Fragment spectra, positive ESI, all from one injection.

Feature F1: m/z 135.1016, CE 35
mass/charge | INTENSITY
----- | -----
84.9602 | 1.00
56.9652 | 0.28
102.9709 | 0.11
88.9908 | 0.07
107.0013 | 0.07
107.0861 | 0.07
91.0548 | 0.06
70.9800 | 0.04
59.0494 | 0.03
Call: Ion formula probably C6H15O3+. Much of the strong signal is not assigned to this ion. The spectrum may be mixed. Eluted at 31 s.

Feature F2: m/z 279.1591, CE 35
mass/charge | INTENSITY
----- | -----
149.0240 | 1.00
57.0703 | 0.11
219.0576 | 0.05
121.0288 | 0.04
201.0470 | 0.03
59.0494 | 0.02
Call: [M+H]+ of C16H22O4; probably Dibutyl phthalate, CCCCOC(=O)c1ccccc1C(=O)OCCCC or a near isomer. Class: Benzene and substituted derivatives. Eluted at 30 s.
Possible structures for C16H22O4 [M+H]+ (probability): Dibutyl phthalate, CCCCOC(=O)c1ccccc1C(=O)OCCCC 82%; Diisobutyl phthalate, CC(C)COC(=O)c1ccccc1C(=O)OCC(C)C 6%; not listed 12%
Fragment ions: 149.0240 C8H5O3+ loss of C8H18O; 57.0703 C4H9+

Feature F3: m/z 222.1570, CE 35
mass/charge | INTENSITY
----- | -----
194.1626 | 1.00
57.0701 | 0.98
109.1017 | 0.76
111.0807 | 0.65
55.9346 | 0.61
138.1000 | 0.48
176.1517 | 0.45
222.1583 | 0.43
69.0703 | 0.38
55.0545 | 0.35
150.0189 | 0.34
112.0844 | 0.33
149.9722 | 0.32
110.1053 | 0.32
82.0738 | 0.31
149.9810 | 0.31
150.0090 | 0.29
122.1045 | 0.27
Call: The ion is C14H21O2+. The selected precursor is its M+1 isotope peak. Eluted at 20 s.

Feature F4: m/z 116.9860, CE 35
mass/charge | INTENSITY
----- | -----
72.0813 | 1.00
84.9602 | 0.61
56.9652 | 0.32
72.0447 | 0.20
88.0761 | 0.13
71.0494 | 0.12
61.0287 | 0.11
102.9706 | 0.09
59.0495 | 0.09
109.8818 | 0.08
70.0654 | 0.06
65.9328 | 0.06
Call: Reads as calcium adduct ion (CaC2H5O3+). Eluted at 34 s.

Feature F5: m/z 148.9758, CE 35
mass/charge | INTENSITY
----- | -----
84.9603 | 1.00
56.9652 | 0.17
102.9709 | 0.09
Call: Likely inorganic or metal-containing ion. Eluted at 33 s.

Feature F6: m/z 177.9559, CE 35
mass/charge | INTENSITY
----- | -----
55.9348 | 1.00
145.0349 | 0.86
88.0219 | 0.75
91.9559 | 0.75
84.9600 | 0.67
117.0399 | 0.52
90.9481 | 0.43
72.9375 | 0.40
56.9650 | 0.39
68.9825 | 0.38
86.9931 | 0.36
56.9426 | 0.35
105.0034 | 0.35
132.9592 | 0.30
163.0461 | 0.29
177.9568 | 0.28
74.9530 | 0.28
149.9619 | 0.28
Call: Likely inorganic or metal-containing ion. Eluted at 32 s.

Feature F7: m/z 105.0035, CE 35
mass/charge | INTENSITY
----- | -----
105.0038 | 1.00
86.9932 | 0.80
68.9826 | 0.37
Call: Mass differences fit H2O to 86.9932, 2 H2O to 68.9826. Eluted at 33 s.

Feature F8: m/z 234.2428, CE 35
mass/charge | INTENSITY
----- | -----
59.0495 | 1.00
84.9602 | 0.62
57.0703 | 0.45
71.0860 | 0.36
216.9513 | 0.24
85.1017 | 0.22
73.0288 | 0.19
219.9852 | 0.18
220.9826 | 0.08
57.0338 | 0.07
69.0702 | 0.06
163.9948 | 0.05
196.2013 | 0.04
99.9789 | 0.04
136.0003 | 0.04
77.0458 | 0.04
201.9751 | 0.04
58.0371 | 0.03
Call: Likely formula C13H28O2 ([M+NH4]+, ion C13H32NO2+). Class: Organooxygen compounds. Eluted at 32 s.
Fragment ions: 85.1017 C6H13+ loss of C7H19NO2; 71.0860 C5H11+ loss of C8H21NO2; 69.0702 C5H9+ loss of C8H23NO2; 59.0495 C3H7O+ loss of C10H25NO; 57.0703 C4H9+ loss of C9H23NO2; 57.0338 C3H5O+ loss of C10H27NO

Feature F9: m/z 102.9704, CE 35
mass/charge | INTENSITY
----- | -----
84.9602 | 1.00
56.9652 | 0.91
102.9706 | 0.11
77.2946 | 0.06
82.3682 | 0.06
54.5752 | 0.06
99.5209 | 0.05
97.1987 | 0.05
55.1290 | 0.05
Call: Likely inorganic or metal-containing ion. Eluted at 31 s.

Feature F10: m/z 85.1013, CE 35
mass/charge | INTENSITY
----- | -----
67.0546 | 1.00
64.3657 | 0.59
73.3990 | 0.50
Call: The ion is C6H13+. This scan alone may not settle the call. Much of the strong signal is not assigned to this ion. The spectrum may be mixed. Eluted at 29 s.

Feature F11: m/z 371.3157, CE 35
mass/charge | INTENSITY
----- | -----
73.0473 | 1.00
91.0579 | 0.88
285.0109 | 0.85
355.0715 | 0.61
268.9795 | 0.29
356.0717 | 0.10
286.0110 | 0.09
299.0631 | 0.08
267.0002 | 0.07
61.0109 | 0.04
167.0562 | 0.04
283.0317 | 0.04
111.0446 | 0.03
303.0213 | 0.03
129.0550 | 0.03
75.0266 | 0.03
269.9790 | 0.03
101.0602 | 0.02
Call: Ion formula probably C22H43O4+. The call may need more than this one scan. Much of the strong signal is not assigned to this ion. The spectrum may be mixed. Eluted at 31 s.

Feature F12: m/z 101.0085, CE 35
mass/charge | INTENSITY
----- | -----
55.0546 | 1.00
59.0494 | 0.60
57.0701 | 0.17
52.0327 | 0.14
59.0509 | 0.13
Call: Unassigned. Eluted at 34 s.

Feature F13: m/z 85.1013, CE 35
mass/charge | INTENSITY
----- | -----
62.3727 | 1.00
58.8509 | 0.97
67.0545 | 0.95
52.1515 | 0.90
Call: Ion formula probably C6H13+. This scan alone may not settle the call. Much of the strong signal is not assigned to this ion. The spectrum may be mixed. Eluted at 21 s.

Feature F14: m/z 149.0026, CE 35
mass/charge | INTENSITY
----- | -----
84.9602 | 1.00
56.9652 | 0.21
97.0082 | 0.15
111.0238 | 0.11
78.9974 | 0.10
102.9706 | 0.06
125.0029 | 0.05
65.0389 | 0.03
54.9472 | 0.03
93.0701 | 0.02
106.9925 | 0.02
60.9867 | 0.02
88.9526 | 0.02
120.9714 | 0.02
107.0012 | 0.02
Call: Reads as calcium adduct ion (CaC5H5N2O+). The spectrum may be mixed. Eluted at 30 s.

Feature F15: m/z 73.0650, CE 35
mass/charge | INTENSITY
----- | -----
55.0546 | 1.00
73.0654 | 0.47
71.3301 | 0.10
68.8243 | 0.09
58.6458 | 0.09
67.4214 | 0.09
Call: The ion is C4H9O+. This scan alone may not settle the call. Eluted at 25 s.
Possible structures for C4H8O [M+H]+ (probability): 2-methylpropanal, CC(C)C=O 13%; Butanone, CCC(C)=O 6%; Butanal, CCCC=O 3%; not listed 78%
Fragment ions: 73.0654 C4H9O+ (precursor); 55.0546 C4H7+ loss of H2O

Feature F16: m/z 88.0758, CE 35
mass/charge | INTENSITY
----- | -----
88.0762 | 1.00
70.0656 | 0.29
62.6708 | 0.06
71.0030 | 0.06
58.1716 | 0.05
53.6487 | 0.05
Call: Likely formula C4H9NO ([M+H]+, ion C4H10NO+). This scan alone may not settle the call. Eluted at 22 s.
Possible structures for C4H9NO [M+H]+ (probability): 3-iminobutan-2-ol, CC(=N)C(C)O 7%; 4-iminobutan-2-ol, CC(O)CC=N 4%; not listed 89%
Fragment ions: 88.0762 C4H10NO+ (precursor); 70.0656 C4H8N+ loss of H2O

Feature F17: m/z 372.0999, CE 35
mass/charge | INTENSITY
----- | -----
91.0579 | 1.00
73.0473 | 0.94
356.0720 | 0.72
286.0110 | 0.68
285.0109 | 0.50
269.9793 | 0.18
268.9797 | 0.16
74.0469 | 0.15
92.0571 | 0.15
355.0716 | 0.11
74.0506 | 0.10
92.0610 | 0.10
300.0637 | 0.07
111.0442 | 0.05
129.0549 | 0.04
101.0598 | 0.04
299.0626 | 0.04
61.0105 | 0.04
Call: Likely metal adduct ion. This scan alone may not settle the call. Eluted at 28 s.

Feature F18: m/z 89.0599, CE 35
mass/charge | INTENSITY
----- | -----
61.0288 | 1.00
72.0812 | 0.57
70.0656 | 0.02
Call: Likely formula C4H8O2 ([M+H]+, ion C4H9O2+). This scan alone may not settle the call. Eluted at 30 s.
Possible structures for C4H8O2 [M+H]+ (probability): Ethyl acetate, CCOC(C)=O 45%; Isopropyl formate, CC(C)OC=O 7%; 1,3-Dioxane, C1COCOC1 4%; not listed 44%
Fragment ions: 61.0288 C2H5O2+ loss of C2H4

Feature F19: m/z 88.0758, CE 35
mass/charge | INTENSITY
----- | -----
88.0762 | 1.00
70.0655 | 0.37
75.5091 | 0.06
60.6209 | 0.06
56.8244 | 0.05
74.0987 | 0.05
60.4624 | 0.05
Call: Likely formula C4H9NO ([M+H]+, ion C4H10NO+). Eluted at 27 s.
Possible structures for C4H9NO [M+H]+ (probability): 3-iminobutan-2-ol, CC(=N)C(C)O 8%; 4-iminobutan-2-ol, CC(O)CC=N 5%; not listed 87%
Fragment ions: 88.0762 C4H10NO+ (precursor); 70.0655 C4H8N+ loss of H2O

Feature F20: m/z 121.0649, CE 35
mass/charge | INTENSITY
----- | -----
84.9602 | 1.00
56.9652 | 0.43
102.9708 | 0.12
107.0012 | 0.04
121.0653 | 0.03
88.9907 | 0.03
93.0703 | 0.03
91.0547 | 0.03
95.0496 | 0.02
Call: The ion is C8H9O+. Possibly formed in the source. Much of the strong signal is not assigned to this ion. The spectrum may be mixed. Eluted at 30 s.

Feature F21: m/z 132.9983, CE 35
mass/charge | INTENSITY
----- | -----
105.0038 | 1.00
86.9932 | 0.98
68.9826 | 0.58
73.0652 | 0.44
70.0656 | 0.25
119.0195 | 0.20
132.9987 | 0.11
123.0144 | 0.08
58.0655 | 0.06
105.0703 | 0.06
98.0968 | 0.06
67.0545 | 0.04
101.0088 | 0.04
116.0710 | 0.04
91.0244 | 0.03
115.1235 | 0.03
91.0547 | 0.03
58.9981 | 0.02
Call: Reads as magnesium adduct ion (MgC2H5O5+). Eluted at 34 s.

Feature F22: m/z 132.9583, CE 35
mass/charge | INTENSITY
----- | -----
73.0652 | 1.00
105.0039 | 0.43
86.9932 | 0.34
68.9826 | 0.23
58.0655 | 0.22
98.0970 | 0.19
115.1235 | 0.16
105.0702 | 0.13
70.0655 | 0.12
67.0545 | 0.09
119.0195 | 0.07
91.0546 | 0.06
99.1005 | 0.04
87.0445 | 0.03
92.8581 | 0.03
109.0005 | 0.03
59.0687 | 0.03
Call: Not annotated. Eluted at 30 s.

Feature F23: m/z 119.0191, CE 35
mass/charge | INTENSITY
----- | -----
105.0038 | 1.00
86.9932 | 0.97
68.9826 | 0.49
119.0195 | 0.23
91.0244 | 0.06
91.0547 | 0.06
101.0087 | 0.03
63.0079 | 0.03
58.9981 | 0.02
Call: Reads as magnesium adduct ion (MgC2H7O4+). Eluted at 33 s.

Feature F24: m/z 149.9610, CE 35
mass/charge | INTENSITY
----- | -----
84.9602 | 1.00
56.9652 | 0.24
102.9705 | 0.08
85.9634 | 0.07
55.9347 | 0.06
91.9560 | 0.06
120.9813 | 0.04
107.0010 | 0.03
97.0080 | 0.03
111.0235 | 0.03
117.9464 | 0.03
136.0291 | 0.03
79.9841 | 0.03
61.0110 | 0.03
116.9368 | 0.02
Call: Likely inorganic or metal-containing ion. Eluted at 32 s.

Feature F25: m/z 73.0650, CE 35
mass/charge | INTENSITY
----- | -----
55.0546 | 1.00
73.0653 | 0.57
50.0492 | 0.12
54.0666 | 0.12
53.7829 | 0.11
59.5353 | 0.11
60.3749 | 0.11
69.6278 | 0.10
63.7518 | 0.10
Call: Likely formula C4H8O ([M+H]+, ion C4H9O+). Eluted at 30 s.
Possible structures for C4H8O [M+H]+ (probability): 2-methylpropanal, CC(C)C=O 37%; Butanone, CCC(C)=O 15%; Butanal, CCCC=O 10%; not listed 38%
Fragment ions: 73.0653 C4H9O+ (precursor); 55.0546 C4H7+ loss of H2O

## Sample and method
Organism: Vibrio cholerae
Instrument: Thermo Fusion Orbitrap
Study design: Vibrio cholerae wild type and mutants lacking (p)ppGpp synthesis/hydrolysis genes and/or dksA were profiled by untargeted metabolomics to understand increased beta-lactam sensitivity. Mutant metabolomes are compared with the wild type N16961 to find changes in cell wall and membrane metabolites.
Method: rp pos
Material: bacterial cells
Strain: N16961 background
Genotype: wild type
Sample: sample source: Bacterial origin
Title: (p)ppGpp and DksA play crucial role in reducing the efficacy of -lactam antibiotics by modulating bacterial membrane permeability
